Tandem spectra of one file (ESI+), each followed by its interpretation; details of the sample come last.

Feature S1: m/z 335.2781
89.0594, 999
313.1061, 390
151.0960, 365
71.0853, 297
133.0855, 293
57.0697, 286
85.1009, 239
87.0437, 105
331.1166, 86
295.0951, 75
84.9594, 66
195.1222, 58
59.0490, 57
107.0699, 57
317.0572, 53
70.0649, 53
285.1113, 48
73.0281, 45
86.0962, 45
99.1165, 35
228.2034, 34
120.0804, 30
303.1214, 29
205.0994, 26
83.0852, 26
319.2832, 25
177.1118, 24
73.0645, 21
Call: [M+H]+ of C18H38O5; a weak lead is 2-[2-[2-(2-decoxyethoxy)ethoxy]ethoxy]ethanol, CCCCCCCCCCOCCOCCOCCOCCO or something close to it. (p = 0.65). Elutes at 9.1 min.
Peak formulas, by exact mass: 57.0697 = C4H9+ | 59.0490 = C3H7O+ | 71.0853 = C5H11+ | 73.0281 = C3H5O2+ | 85.1009 = C6H13+ | 87.0437 = C4H7O2+ | 107.0699 = C4H11O3+ | 151.0960 = C6H15O4+ | 195.1222 = C8H19O5+
Candidates for C18H38O5 [M+H]+, with the chance of each: 2-[2-[2-(2-decoxyethoxy)ethoxy]ethoxy]ethanol, CCCCCCCCCCOCCOCCOCCOCCO (0.65) | other (0.35)

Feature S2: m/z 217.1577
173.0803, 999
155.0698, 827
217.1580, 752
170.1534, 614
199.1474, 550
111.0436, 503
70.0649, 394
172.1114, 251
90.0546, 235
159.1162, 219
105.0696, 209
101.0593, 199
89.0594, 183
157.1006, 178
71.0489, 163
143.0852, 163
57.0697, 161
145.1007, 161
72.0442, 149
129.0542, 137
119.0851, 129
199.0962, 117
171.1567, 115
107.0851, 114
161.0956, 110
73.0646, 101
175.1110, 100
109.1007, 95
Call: Mass differences fit H2O to 199.1474, C3H6 to 175.1110, C4H8 to 161.0956. By mass alone: 172.1114 C12H14N+, 159.1162 C12H15+, 157.1006 C12H13+, 145.1007 C11H13+, 143.0852 C11H11+, 119.0851 C9H11+, 109.1007 C8H13+, 107.0851 C8H11+, 105.0696 C8H9+, 73.0646 C4H9O+, 71.0489 C4H7O+, 57.0697 C4H9+. Formula: undetermined. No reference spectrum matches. Elutes at 9.1 min.

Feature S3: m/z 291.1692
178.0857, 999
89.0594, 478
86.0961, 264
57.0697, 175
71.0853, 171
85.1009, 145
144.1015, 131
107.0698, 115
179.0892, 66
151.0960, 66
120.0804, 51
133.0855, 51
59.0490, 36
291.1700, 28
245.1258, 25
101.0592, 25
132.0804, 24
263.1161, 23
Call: Likely formula C16H22N2O3 ([M+H]+, ion C16H23N2O3+). (p = 0.87). Elutes at 9.3 min.
Peak formulas, by exact mass: 57.0697 = C4H9+ | 71.0853 = C5H11+ | 85.1009 = C6H13+ | 86.0961 = C5H12N+ | 107.0698 = C4H11O3+ | 120.0804 = C8H10N+ | 144.1015 = C7H14NO2+ | 178.0857 = C10H12NO2+ | 291.1700 = precursor

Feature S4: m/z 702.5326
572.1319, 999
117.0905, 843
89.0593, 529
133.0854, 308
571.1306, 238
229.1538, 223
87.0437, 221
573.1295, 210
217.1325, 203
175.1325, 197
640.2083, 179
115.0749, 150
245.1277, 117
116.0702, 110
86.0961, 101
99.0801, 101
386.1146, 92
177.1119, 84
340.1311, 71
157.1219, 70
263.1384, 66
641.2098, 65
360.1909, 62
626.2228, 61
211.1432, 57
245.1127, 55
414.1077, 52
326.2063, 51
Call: Likely formula C35H72O12 ([M+NH4]+, ion C35H76NO12+). Class: Organooxygen compounds. (p = 0.88). Elutes at 9.3 min.
Peak formulas, by exact mass: 87.0437 = C4H7O2+ | 89.0593 = C4H9O2+ | 99.0801 = C6H11O+ | 115.0749 = C6H11O2+ | 117.0905 = C6H13O2+ | 133.0854 = C6H13O3+ | 157.1219 = C9H17O2+ | 175.1325 = C9H19O3+ | 177.1119 = C8H17O4+

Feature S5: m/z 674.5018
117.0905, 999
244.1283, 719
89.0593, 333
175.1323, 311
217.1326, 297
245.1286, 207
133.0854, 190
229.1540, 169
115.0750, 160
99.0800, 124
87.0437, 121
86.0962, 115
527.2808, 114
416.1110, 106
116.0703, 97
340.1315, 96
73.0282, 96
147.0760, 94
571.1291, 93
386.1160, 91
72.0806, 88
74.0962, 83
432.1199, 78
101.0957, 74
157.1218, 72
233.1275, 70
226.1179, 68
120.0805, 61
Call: [M+NH4]+ of C33H68O12; a weak lead is PPG (11), CC(O)COC(C)COC(C)COC(C)COC(C)COC(C)COC(C)COC(C)COC(C)COC(C)COC(C)CO or something close to it. (p = 0.52). Elutes at 9.3 min.
Peak formulas, by exact mass: 73.0282 = C3H5O2+ | 87.0437 = C4H7O2+ | 89.0593 = C4H9O2+ | 99.0800 = C6H11O+ | 101.0957 = C6H13O+ | 115.0750 = C6H11O2+ | 117.0905 = C6H13O2+ | 133.0854 = C6H13O3+ | 157.1218 = C9H17O2+ | 175.1323 = C9H19O3+

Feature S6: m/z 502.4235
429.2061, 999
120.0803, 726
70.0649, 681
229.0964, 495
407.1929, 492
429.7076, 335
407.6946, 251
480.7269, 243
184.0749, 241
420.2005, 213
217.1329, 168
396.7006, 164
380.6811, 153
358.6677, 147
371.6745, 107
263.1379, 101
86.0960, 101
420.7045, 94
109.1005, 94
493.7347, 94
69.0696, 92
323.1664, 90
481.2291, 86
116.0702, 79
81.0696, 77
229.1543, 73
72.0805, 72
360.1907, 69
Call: Ion formula C32H56NO3+; adduct and structure open. Much of the strong signal is not assigned to this ion. Elutes at 9.3 min.

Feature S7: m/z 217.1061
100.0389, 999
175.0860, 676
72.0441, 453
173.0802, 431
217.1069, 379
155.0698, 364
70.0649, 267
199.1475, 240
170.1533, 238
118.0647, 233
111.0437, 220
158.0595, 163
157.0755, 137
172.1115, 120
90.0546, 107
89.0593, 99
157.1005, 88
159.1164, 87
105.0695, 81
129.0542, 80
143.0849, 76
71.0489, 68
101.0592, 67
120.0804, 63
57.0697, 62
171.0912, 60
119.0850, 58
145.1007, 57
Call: By mass alone: 173.0802 C8H13O4+, 171.0912 C11H11N2+, 157.0755 C10H9N2+, 155.0698 C8H11O3+, 129.0542 C6H9O3+, 120.0804 C8H10N+, 118.0647 C8H8N+, 111.0437 C6H7O2+, 105.0695 C8H9+, 101.0592 C5H9O2+, 89.0593 C4H9O2+, 72.0441 C3H6NO+, 71.0489 C4H7O+, 70.0649 C4H8N+, 57.0697 C4H9+. Often a marker: 70.0649 (proline immonium); isomers are possible. Formula: undetermined. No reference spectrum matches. Elutes at 9.4 min.

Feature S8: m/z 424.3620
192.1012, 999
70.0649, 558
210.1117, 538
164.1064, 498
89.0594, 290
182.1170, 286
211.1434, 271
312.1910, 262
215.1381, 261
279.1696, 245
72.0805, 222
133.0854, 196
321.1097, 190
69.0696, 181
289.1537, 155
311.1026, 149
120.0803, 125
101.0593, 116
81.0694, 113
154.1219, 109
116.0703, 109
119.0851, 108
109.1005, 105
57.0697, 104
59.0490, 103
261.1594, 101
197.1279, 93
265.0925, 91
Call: Tentative composition C22H50NO6+. The call may need more than this one scan. (p = 0.56). Elutes at 9.4 min.
Peak formulas, by exact mass: 57.0697 = C4H9+ | 59.0490 = C3H7O+ | 69.0696 = C5H9+ | 81.0694 = C6H9+ | 101.0593 = C5H9O2+ | 109.1005 = C8H13+ | 119.0851 = C9H11+ | 154.1219 = C9H16NO+ | 164.1064 = C10H14NO+ | 182.1170 = C10H16NO2+

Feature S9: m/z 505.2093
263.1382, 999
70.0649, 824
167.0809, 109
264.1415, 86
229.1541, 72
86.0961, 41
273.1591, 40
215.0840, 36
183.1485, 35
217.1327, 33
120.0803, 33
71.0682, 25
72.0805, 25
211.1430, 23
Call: Tentative composition C24H33N4O6S+. (p = 0.88). Elutes at 9.4 min.
Peak formulas, by exact mass: 70.0649 = C4H8N+ | 86.0961 = C5H12N+ | 167.0809 = C8H11N2O2+ | 229.1541 = C11H21N2O3+ | 263.1382 = C14H19N2O3+ | 273.1591 = C16H21N2O2+

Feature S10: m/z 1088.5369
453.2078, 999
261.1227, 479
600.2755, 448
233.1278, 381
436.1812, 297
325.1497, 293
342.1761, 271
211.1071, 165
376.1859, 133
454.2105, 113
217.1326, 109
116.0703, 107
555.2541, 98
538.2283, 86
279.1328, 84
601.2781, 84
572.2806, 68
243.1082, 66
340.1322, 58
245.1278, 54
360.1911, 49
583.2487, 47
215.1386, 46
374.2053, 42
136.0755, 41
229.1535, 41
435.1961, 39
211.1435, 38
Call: Tentative composition C53H74N11O14+. (p = 0.51). Elutes at 9.4 min.
Peak formulas, by exact mass: 116.0703 = C5H10NO2+ | 136.0755 = C8H10NO+ | 211.1071 = C10H15N2O3+ | 215.1386 = C10H19N2O3+ | 217.1326 = C13H17N2O+ | 229.1535 = C11H21N2O3+ | 233.1278 = C13H17N2O2+ | 243.1082 = C9H15N4O4+ | 245.1278 = C14H17N2O2+ | 261.1227 = C14H17N2O3+ | 279.1328 = C14H19N2O4+ | 325.1497 = C14H21N4O5+ | 340.1322 = C23H18NO2+ | 342.1761 = C14H24N5O5+ | 374.2053 = C20H28N3O4+

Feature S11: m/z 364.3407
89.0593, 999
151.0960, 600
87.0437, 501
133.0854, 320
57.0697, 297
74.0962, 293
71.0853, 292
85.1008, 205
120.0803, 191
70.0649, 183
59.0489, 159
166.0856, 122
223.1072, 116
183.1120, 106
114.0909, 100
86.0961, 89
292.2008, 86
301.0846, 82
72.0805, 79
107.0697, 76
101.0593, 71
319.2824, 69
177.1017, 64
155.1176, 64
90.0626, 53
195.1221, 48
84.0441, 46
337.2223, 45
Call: Tentative composition C20H46NO4+. (p = 0.83). Elutes at 9.4 min.
Peak formulas, by exact mass: 57.0697 = C4H9+ | 59.0489 = C3H7O+ | 71.0853 = C5H11+ | 85.1008 = C6H13+ | 87.0437 = C4H7O2+ | 101.0593 = C5H9O2+ | 107.0697 = C4H11O3+ | 151.0960 = C6H15O4+ | 319.2824 = C18H39O4+

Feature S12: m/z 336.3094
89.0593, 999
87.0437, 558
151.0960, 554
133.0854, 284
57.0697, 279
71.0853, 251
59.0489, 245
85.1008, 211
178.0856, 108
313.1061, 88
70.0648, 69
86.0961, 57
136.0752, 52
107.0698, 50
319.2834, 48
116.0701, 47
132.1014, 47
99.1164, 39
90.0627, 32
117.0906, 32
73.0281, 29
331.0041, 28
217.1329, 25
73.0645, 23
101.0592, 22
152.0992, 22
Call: [M+NH4]+ of C18H38O4; probably Triethylene Glycol Monododecyl Ether, CCCCCCCCCCCCOCCOCCOCCO or a near isomer. (p = 0.88). Elutes at 9.4 min.
Peak formulas, by exact mass: 57.0697 = C4H9+ | 59.0489 = C3H7O+ | 71.0853 = C5H11+ | 85.1008 = C6H13+ | 87.0437 = C4H7O2+ | 107.0698 = C4H11O3+ | 151.0960 = C6H15O4+ | 319.2834 = C18H39O4+
Candidates for C18H38O4 [M+NH4]+, with the chance of each: Triethylene Glycol Monododecyl Ether, CCCCCCCCCCCCOCCOCCOCCO (0.50) | other (0.50)

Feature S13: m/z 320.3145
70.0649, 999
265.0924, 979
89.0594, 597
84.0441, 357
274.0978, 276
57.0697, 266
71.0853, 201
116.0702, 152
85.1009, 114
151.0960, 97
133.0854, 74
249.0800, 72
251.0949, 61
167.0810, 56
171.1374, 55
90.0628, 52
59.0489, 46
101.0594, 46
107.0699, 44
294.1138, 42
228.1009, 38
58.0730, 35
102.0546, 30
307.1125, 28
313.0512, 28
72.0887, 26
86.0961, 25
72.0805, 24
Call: Tentative composition C18H42NO3+. The call may need more than this one scan. (p = 0.57). Elutes at 9.4 min.
Peak formulas, by exact mass: 57.0697 = C4H9+ | 59.0489 = C3H7O+ | 71.0853 = C5H11+ | 85.1009 = C6H13+ | 101.0594 = C5H9O2+ | 107.0699 = C4H11O3+ | 171.1374 = C10H19O2+

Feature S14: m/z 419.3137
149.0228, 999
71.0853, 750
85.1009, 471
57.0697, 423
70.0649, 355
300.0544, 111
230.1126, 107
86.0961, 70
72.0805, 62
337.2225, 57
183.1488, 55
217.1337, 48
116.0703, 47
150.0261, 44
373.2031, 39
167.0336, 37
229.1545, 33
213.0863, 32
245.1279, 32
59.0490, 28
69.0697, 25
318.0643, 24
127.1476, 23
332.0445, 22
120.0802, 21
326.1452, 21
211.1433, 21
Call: By mass alone: 86.0961 C5H12N+, 85.1009 C6H13+, 72.0805 C4H10N+, 71.0853 C5H11+, 70.0649 C4H8N+, 57.0697 C4H9+. Often a marker: 70.0649 (proline immonium); isomers are possible. Formula: undetermined. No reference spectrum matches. Elutes at 9.5 min.

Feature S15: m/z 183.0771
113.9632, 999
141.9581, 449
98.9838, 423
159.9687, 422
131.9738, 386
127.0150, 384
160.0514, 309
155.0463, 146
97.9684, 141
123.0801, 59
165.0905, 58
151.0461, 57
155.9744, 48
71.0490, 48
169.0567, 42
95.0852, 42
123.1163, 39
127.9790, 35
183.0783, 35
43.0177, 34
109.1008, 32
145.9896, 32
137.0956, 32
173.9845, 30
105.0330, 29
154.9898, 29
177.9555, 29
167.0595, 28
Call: Tentative composition C6H16O4P+. Much of the strong signal is not assigned to this ion. Elutes at 9.5 min.

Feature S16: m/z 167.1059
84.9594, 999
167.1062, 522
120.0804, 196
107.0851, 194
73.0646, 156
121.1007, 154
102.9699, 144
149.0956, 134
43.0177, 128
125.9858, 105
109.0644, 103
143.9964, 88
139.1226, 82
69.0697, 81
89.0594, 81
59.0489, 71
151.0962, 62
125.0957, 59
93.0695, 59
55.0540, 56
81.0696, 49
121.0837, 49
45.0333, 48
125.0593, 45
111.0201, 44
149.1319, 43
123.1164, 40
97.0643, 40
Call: Mass differences fit H2O to 149.0956, CH2O2 to 121.1007, C2H4O2 to 107.0851. By mass alone: 149.0956 C10H13O+, 125.0957 C8H13O+, 121.1007 C9H13+, 120.0804 C8H10N+, 109.0644 C7H9O+, 107.0851 C8H11+, 93.0695 C7H9+, 89.0594 C4H9O2+, 73.0646 C4H9O+, 69.0697 C5H9+, 59.0489 C3H7O+, 55.0540 C4H7+, 43.0177 C2H3O+. Often a marker: 120.0804 (phenylalanine immonium); isomers are possible. Formula: undetermined. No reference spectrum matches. Elutes at 9.5 min.

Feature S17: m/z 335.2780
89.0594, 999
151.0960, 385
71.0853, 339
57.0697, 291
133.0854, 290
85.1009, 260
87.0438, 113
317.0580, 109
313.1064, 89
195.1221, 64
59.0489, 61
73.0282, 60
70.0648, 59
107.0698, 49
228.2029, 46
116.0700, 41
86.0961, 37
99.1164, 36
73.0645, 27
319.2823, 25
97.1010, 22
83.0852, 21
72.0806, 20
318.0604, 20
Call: [M+H]+ of C18H38O5; a weak lead is 2-[2-[2-(2-decoxyethoxy)ethoxy]ethoxy]ethanol, CCCCCCCCCCOCCOCCOCCOCCO or something close to it. (p = 0.67). Elutes at 9.5 min.
Peak formulas, by exact mass: 57.0697 = C4H9+ | 59.0489 = C3H7O+ | 71.0853 = C5H11+ | 73.0282 = C3H5O2+ | 85.1009 = C6H13+ | 87.0438 = C4H7O2+ | 107.0698 = C4H11O3+ | 151.0960 = C6H15O4+ | 195.1221 = C8H19O5+
Candidates for C18H38O5 [M+H]+, with the chance of each: 2-[2-[2-(2-decoxyethoxy)ethoxy]ethoxy]ethanol, CCCCCCCCCCOCCOCCOCCOCCO (0.67) | other (0.33)

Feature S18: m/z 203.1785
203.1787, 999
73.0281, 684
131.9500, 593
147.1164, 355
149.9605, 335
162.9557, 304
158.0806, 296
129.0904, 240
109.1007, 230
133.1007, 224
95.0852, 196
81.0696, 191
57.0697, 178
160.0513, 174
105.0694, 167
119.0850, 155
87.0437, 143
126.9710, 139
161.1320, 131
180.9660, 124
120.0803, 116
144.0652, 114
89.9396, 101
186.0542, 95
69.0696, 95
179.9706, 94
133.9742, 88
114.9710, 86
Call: Mass differences fit C3H6 to 161.1320, C4H8 to 147.1164. By mass alone: 161.1320 C12H17+, 147.1164 C11H15+, 133.1007 C10H13+, 119.0850 C9H11+, 109.1007 C8H13+, 105.0694 C8H9+, 95.0852 C7H11+, 81.0696 C6H9+, 69.0696 C5H9+, 57.0697 C4H9+. Formula: undetermined. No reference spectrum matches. Elutes at 9.5 min.

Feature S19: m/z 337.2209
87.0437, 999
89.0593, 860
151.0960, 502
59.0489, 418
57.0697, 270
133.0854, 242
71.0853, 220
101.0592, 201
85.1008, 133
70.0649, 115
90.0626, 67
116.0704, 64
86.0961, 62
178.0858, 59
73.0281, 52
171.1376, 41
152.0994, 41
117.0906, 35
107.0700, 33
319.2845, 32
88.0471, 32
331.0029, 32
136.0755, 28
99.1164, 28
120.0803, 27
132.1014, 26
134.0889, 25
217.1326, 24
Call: By mass alone: 151.0960 C6H15O4+, 133.0854 C6H13O3+, 116.0704 C5H10NO2+, 101.0592 C5H9O2+, 89.0593 C4H9O2+, 87.0437 C4H7O2+, 86.0961 C5H12N+, 85.1008 C6H13+, 73.0281 C3H5O2+, 71.0853 C5H11+, 70.0649 C4H8N+, 59.0489 C3H7O+, 57.0697 C4H9+. Often a marker: 133.0854 (polyethylene glycol unit), 89.0593 (polyethylene glycol unit); isomers are possible. Formula: undetermined. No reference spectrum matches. Elutes at 9.5 min.

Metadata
Source: Archangium primigenium
Instrument: Orbitrap Fusion
Method: Orbitrap Fusion
Study: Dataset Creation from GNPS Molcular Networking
